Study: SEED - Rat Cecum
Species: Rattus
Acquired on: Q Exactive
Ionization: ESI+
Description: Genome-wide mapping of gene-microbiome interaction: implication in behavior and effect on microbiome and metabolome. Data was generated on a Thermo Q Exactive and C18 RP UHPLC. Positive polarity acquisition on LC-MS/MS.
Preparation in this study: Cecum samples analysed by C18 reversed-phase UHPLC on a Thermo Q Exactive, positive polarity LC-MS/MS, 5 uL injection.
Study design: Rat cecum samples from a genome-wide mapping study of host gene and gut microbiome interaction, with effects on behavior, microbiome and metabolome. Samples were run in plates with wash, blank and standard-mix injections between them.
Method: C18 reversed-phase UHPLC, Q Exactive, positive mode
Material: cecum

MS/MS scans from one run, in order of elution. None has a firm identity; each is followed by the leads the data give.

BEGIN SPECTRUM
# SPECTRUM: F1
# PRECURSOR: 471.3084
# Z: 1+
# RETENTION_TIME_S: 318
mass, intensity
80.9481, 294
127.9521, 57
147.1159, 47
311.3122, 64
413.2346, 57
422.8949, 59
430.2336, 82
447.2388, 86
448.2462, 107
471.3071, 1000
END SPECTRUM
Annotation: Ion formula probably C27H44NaO5+. This scan alone may not settle the call.

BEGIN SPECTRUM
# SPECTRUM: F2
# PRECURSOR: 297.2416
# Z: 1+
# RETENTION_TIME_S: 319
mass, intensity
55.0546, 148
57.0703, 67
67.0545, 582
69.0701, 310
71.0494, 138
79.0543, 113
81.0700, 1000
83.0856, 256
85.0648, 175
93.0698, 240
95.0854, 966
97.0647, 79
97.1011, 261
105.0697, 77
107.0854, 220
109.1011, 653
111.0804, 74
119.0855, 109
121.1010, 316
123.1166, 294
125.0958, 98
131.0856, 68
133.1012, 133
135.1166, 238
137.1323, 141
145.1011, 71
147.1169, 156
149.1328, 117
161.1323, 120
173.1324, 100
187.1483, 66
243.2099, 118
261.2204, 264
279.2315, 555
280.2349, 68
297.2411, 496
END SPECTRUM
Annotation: Precursor loses H2O to 279.2315, 2 H2O to 261.2204, 3 H2O to 243.2099. Fragments: 95.0854 C7H11+, 81.0700 C6H9+. Tentatively the lipid FA 18:1;O2 (C18H34O4, [M+H-H2O]+).

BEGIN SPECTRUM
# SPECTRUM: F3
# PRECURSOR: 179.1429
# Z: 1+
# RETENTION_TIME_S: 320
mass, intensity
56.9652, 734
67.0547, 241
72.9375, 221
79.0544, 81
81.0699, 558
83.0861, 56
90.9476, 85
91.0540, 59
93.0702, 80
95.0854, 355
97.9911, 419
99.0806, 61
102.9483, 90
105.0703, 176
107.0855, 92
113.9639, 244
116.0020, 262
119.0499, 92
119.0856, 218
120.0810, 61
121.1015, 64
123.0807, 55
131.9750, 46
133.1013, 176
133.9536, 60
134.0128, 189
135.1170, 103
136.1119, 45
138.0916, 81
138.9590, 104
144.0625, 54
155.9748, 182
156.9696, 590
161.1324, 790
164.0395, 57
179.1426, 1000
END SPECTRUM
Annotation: Precursor loses H2O to 161.1324, C2H6O to 133.1013. C12H19O+; most likely C12H18O as [M+H]+. No structure assigned.

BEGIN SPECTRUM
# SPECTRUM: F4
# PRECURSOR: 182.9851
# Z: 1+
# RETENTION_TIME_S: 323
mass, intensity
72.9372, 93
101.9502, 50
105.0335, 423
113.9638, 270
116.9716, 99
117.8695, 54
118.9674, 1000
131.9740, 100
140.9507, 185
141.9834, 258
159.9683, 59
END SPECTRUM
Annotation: Reads as inorganic or metal-containing ion.

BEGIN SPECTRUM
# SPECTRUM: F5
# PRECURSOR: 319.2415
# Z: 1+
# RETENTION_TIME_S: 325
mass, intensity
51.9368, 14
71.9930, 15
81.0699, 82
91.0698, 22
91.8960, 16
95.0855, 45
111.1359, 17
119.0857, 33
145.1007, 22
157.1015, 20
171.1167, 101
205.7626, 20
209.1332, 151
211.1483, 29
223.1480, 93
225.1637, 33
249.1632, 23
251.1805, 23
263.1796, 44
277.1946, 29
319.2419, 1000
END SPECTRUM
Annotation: Precursor loses C3H6 to 277.1946, C4H8 to 263.1796. Peaks explained: 223.1480 C17H19+, 209.1332 C16H17+, 171.1167 C13H15+. Ion formula probably C24H31+.

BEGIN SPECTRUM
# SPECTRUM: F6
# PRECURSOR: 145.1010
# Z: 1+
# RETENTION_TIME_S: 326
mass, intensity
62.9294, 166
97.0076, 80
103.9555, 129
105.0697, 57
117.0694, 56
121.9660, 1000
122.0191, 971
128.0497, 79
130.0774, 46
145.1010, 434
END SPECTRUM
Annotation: Ion formula probably C11H13+. Possibly formed in the source. Much of the strong signal is not assigned to this ion.

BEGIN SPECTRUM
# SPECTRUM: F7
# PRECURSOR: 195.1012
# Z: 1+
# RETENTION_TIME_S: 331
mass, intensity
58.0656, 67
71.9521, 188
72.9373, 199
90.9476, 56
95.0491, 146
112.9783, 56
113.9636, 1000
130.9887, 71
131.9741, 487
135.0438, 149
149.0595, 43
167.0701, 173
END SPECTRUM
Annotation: Precursor loses C2H4 to 167.0701. Peaks explained: 167.0701 C9H11O3+, 149.0595 C9H9O2+, 135.0438 C8H7O2+, 95.0491 C6H7O+. C11H15O3+; most likely C11H14O3 as [M+H]+. No structure assigned. Much of the strong signal is not assigned to this ion.

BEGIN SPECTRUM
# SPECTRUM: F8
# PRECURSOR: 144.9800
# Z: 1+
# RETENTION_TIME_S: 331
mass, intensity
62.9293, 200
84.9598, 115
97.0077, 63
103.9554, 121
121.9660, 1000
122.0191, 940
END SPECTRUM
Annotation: Reads as inorganic or metal-containing ion.
